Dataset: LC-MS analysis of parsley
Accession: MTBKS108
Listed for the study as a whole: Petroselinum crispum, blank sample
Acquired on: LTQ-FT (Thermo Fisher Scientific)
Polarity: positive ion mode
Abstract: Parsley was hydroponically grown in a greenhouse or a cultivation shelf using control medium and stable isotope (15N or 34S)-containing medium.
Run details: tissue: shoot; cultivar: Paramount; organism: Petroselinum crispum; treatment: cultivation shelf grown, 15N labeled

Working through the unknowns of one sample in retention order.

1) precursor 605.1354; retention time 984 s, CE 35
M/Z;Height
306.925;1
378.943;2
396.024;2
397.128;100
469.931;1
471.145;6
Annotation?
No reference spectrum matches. Formula candidates: C16H35N2O18P2+, score 0.17.

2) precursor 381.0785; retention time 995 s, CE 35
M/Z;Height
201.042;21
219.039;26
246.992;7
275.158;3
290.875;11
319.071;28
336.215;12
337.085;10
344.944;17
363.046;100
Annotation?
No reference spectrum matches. Formula candidates: C13H23N2O5P2S+, score 0.28.

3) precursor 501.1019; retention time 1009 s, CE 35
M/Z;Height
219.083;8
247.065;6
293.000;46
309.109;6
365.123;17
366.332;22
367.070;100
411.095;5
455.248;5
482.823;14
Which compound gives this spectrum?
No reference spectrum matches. Formula candidates: C18H22N4O11P+, score 0.14.

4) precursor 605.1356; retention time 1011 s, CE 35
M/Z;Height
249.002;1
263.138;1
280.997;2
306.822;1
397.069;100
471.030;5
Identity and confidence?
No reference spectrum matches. Formula candidates: C21H31N2NaO15P+, score 0.09.

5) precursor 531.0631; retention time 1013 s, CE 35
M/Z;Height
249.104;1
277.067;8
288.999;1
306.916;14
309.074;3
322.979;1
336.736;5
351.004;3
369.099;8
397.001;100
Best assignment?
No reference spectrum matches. Formula: undetermined.

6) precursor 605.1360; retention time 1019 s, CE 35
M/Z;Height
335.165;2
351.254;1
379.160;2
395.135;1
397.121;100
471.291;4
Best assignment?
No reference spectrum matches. Formula candidates: C24H29O18+, score 0.40.

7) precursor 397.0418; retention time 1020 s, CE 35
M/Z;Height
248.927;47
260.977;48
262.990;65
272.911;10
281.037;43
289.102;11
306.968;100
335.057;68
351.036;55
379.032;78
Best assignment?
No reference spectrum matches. Formula: undetermined. Losses from the precursor: H2O to 379.032, CH2O2 to 351.036.

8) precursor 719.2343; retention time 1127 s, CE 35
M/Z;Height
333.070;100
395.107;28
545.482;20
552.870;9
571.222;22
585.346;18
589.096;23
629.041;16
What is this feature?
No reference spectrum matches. Formula candidates: C33H44NaO14S+, score 0.27.

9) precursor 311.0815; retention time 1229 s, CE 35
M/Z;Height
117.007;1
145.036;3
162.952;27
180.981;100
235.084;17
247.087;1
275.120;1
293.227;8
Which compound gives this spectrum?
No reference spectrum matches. Formula candidates: C12H15N4O4S+, score 0.08.

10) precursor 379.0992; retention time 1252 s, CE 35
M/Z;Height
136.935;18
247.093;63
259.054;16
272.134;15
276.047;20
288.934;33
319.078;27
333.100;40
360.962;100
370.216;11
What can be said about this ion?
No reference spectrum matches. Formula: undetermined. Losses from the precursor: C2H4O2 to 319.078.

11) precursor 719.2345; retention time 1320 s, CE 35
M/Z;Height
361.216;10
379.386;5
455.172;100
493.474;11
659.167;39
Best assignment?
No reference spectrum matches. Formula candidates: C26H43N2O21+, score 0.77. Under C26H43N2O21+: main product ions: 659.167 C24H35O21+, 455.172 C13H31N2O15+, 361.216 C25H29O2+.

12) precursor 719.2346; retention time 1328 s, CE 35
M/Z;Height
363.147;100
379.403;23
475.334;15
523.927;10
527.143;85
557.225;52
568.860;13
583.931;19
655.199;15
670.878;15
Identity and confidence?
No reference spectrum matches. Formula candidates: C33H44NaO14S+, score 0.25.

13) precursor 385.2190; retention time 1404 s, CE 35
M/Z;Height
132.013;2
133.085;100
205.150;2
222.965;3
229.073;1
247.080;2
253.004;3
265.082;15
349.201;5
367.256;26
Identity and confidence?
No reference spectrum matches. Formula candidates: C18H34NaO7+, score 0.09.

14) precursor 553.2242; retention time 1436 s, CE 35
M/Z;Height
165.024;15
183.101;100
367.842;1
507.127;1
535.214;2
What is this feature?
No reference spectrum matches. Formula candidates: C30H32F3N4OS+, score 0.23.

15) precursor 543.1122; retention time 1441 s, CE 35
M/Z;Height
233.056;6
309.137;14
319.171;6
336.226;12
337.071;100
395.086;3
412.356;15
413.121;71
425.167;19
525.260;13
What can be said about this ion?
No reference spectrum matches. Formula candidates: C20H29KN2O11P+, score 0.11.

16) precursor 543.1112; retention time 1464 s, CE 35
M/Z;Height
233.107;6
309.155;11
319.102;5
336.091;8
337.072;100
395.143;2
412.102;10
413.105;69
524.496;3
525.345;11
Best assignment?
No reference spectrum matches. Formula candidates: C22H27N2O10S2+, score 0.11.

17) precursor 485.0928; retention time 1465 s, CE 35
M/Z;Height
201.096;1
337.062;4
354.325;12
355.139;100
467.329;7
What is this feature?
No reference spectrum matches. Formula candidates: C21H25O9S2+, score 0.13.

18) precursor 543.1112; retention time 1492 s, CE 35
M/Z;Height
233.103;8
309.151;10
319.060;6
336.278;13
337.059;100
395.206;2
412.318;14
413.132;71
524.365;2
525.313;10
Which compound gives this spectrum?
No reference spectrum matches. Formula candidates: C22H27N2O10S2+, score 0.10.

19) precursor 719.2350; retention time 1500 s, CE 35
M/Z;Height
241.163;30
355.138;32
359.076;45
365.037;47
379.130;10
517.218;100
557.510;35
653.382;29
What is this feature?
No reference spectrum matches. Formula candidates: C33H44NaO14S+, score 0.42.

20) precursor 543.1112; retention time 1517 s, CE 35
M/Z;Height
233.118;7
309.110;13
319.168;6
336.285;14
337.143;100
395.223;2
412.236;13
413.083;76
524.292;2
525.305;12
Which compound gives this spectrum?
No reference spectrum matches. Formula candidates: C24H24NaO13+, score 0.79. The first would be C24H24O13 as [M+Na]+. Under C24H24NaO13+: assigned ions: 413.083 C19H18NaO9+, 337.143 C21H21O4+, 309.110 C17H18NaO4+, 233.118 C14H17O3+.

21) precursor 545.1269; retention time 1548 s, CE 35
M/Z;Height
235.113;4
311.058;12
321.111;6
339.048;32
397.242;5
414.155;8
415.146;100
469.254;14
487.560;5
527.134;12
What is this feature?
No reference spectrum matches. Formula: undetermined.

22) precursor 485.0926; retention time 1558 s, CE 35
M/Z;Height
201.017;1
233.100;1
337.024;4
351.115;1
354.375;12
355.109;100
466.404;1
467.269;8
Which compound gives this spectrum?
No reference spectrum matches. Formula: undetermined.

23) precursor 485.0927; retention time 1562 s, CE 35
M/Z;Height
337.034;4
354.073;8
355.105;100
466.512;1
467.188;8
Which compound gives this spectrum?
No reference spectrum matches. Formula candidates: C21H25O9S2+, score 0.70. The first would be C21H24O9S2 as [M+H]+.

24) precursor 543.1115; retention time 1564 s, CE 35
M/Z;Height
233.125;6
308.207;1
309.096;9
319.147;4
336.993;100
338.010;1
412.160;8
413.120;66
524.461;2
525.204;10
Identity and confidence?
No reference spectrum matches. Formula candidates: C22H27N2O10S2+, score 0.09.

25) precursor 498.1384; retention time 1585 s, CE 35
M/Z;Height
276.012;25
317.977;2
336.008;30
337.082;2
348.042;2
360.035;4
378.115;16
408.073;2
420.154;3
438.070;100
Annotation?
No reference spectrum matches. Formula candidates: C17H28N3O12S+, score 0.37.

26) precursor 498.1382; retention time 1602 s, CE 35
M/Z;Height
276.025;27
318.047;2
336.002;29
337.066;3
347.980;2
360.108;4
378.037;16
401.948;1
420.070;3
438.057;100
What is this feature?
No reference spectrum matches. Formula candidates: C17H28N3O12S+, score 0.35.

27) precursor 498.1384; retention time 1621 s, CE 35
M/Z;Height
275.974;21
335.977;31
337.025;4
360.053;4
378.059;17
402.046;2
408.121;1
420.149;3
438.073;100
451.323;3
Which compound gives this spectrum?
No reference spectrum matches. Formula candidates: C24H24F3KN3O3+, score 0.15.

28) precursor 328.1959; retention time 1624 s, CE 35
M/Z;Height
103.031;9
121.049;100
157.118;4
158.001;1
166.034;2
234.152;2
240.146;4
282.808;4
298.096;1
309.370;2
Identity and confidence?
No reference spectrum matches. Formula candidates: C13H30NO8+, score 0.44.

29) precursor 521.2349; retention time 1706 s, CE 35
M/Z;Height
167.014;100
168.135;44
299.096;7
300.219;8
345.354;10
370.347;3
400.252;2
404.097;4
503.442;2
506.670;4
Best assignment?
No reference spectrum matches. Formula: undetermined.

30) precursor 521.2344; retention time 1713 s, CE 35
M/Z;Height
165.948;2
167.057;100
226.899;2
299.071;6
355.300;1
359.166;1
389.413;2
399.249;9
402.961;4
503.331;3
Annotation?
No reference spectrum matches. Formula candidates: C22H37N2O12+, score 0.26.
